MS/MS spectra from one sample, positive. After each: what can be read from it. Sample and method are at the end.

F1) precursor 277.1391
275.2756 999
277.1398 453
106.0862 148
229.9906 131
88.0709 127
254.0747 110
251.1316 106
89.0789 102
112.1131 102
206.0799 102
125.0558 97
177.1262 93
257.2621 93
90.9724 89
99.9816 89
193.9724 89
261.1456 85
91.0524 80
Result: Best ion formula, uncertain: C14H22NaO4+. Another ion of the same compound would help confirm this. Some main peaks are unassigned, so the spectrum may be mixed. RT 203 s.

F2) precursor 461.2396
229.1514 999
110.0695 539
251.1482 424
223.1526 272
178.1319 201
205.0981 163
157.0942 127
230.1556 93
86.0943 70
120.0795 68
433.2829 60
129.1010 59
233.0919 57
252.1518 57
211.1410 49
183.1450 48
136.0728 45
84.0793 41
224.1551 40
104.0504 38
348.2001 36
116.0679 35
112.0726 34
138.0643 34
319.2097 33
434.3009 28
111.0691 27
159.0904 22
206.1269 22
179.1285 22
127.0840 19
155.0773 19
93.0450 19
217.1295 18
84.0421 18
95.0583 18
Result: Best ion formula, uncertain: C20H37N4O6S+. This scan alone may not settle the call. RT 149 s.

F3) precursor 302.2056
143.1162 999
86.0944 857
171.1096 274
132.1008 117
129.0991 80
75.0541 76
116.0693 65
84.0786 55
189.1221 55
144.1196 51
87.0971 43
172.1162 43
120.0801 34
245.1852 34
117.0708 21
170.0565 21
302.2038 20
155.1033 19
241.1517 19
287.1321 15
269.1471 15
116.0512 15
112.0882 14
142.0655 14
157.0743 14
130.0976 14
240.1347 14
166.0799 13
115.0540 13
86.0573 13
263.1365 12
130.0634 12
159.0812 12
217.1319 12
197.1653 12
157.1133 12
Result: Composition C14H28N3O4+; not identified further. This scan alone may not settle the call. Some main peaks are unassigned, so the spectrum may be mixed. RT 146 s.

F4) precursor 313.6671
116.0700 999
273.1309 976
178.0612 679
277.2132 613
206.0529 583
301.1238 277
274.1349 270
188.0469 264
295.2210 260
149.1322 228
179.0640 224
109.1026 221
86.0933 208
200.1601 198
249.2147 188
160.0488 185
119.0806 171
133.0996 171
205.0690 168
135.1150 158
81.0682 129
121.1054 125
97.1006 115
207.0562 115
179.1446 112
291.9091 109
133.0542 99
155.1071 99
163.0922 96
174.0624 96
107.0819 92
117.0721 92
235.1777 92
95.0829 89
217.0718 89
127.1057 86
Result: Fragments with one fitting formula: 97.1006 C7H13+. RT 189 s.

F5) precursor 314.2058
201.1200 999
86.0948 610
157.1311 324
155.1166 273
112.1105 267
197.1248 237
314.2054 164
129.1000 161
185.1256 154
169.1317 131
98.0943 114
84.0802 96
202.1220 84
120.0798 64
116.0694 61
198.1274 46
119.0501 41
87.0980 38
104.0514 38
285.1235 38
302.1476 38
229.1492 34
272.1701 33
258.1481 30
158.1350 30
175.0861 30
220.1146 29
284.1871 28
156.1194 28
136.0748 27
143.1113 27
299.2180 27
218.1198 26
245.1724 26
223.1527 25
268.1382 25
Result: Composition C15H28N3O4+; not identified further. This scan alone may not settle the call. Some main peaks are unassigned, so the spectrum may be mixed. RT 145 s.

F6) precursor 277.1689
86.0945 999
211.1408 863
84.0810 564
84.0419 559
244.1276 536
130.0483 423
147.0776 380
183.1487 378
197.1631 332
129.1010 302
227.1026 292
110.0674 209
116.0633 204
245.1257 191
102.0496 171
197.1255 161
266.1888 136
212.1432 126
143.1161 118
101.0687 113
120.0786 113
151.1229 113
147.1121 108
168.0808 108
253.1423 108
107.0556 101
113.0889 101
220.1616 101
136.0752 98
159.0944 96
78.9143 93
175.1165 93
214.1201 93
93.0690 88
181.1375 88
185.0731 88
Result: Fragments with one fitting formula: 151.1229 C9H15N2+, 84.0810 C5H10N+. RT 144 s.

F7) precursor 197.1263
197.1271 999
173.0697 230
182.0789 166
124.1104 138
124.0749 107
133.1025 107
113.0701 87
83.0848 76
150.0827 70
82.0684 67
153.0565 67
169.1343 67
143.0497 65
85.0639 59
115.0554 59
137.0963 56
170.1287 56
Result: Fragments with one fitting formula: 113.0701 C5H9N2O+, 83.0848 C6H11+. RT 189 s.

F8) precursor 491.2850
229.1531 999 C11H21N2O3+
136.0742 168
245.1256 149
344.1809 100 C15H26N3O6+ (loss of C10H13N)
120.0785 97
230.1563 96
235.1424 85 C13H19N2O2+
86.0949 70 C5H12N+
263.1368 70 C14H19N2O3+
217.1318 41 C13H17N2O+
110.0698 31
116.0684 31
199.1066 30
374.1659 25
211.1432 22
227.1000 21
246.1280 20
261.1249 20
183.1487 19
264.1405 18
155.0798 18
129.0998 17
345.1888 17
247.1258 17
231.1636 16
154.0743 16
197.1314 15
104.0513 15
137.0767 15
127.0843 14
489.2815 14
169.1325 14
159.0872 13
84.0783 12
119.0470 12
215.1398 11
Result: Best ion formula, uncertain: C25H39N4O6+. RT 153 s.

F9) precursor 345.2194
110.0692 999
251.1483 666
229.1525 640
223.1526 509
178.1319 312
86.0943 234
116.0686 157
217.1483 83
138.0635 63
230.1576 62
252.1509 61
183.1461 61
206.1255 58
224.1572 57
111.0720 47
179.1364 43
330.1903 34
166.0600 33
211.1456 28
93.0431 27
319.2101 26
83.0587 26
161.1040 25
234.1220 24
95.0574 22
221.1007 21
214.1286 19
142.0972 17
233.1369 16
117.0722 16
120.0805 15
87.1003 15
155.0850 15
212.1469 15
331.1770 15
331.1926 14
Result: Likely magnesium adduct ion: MgC13H34N2O5Na+. RT 159 s.

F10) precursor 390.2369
188.1425 999 C13H18N+
277.1541 809 C15H21N2O3+ (loss of C6H11NO)
390.2347 446 C21H32N3O4+ precursor
273.1568 416 C16H21N2O2+ (loss of C5H11NO2)
120.0776 328
132.0776 324
245.1634 194 C15H21N2O+ (loss of C6H11NO3)
278.1541 153 C19H20NO+ (loss of C2H12N2O3)
121.0836 141
146.0948 109 C10H12N+
189.1473 98
231.1489 94 C14H19N2O+ (loss of C7H13NO3)
145.0980 85 C6H13N2O2+
130.0614 70 C4H8N3O2+
246.1667 62
129.0661 59 C5H9N2O2+
133.0823 59
131.0685 57
173.1223 56
279.1629 55
274.1581 48
115.0543 44 C9H7+
169.1020 42 C13H13+
98.0941 41
87.1002 40
119.0718 40
143.0868 40
217.1724 40
117.0553 38
357.6940 37
152.0816 35
231.0464 35
379.2000 35
93.0677 34
159.1037 32
227.1544 32
Result: Best ion formula, uncertain: C21H32N3O4+. RT 184 s.

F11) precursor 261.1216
261.1213 999 C14H17N2O3+ precursor
120.0787 603
170.0672 257 C7H10N2O3+•
86.0571 247
114.0530 104
121.0825 72
170.0936 56
233.1230 51
84.0803 42 C5H10N+ (loss of C9H7NO3)
188.1069 30 C12H14NO+ (loss of C2H3NO2)
84.0431 26 C4H6NO+ (loss of C10H11NO2)
131.0484 25 C9H7O+ (loss of C5H10N2O2)
187.1240 23
166.0848 17
129.1011 16
103.0538 15
146.0545 15
123.0511 14
169.0573 12
158.0362 12
119.0478 11
129.0569 11
141.0632 11
228.1411 10
86.0928 10
91.0556 10
136.0747 10
224.1790 10
132.1008 9
235.1401 9
143.0677 9
87.1065 9
156.1244 9
187.1510 9
162.0867 8
163.0880 8
Result: Tentatively cyclo(Phe-4-Hyp), O=C1C(Cc2ccccc2)N=C(O)C2CC(O)CN12 (C14H16N2O3, [M+H]+). Class: Carboxylic acids and derivatives. RT 142 s.
Candidates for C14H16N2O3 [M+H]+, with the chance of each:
cyclo(Phe-4-Hyp), O=C1C(Cc2ccccc2)N=C(O)C2CC(O)CN12 (70%)
cyclo(-L-Phe-D-6-Hyp), O=C1C(Cc2ccccc2)N=C(O)C2(O)CCCN12 (10%)
not listed (20%)

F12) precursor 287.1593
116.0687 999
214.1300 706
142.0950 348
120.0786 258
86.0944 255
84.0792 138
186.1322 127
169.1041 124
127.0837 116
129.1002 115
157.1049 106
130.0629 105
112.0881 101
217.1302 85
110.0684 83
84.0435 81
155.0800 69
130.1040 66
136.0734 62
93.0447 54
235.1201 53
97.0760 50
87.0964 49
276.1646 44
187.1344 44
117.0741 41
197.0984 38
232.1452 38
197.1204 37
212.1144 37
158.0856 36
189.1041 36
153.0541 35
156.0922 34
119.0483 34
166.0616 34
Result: Best ion formula, uncertain: C13H23N2O5+. This spectrum alone may not be enough to confirm it. RT 142 s.

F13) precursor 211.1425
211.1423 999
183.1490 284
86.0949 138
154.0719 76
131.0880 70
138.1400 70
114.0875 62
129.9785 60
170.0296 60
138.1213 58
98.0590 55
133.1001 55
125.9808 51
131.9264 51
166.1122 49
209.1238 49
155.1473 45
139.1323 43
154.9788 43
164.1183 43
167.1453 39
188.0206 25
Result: Composition C11H19N2O2+; not identified further. This scan alone may not settle the call. RT 201 s.

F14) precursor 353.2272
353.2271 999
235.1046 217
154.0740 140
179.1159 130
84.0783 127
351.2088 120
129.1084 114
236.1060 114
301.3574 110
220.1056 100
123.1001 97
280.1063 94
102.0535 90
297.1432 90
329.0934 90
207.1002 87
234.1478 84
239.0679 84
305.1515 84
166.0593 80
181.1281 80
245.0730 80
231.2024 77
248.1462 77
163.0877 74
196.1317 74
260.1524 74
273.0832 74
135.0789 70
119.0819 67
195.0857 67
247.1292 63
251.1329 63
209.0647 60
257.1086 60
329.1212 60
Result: Fragments with one fitting formula: 102.0535 C4H8NO2+. RT 191 s.

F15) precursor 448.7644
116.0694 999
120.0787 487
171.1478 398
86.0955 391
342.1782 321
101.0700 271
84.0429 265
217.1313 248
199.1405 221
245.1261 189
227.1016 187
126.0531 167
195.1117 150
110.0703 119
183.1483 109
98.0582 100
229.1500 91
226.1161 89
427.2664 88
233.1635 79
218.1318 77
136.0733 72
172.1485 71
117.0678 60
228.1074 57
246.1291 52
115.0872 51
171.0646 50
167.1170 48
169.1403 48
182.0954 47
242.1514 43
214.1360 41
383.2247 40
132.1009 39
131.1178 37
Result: Fragments with one fitting formula: 116.0694 C5H10NO2+, 115.0872 C5H11N2O+, 101.0700 C4H9N2O+, 86.0955 C5H12N+. RT 166 s.

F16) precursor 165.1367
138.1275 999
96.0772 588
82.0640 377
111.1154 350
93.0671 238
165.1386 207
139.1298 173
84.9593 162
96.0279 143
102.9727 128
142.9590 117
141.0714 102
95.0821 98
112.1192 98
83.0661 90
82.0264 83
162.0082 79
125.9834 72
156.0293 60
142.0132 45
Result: Fragments with one fitting formula: 138.1275 C9H16N+, 111.1154 C8H15+. RT 196 s.

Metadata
Source given for the study: Homo sapiens
Acquired on: maXis
This injection: extract: SPE, 100% methanol elution; strain: Bifidobacterium adolescentis L2-32; setting: anaerobic; method: C18 reverse phase, positive ESI, maXis Impact HD; medium: brain heart infusion broth; material: culture supernatant
Title: HMP cultures full set
MassIVE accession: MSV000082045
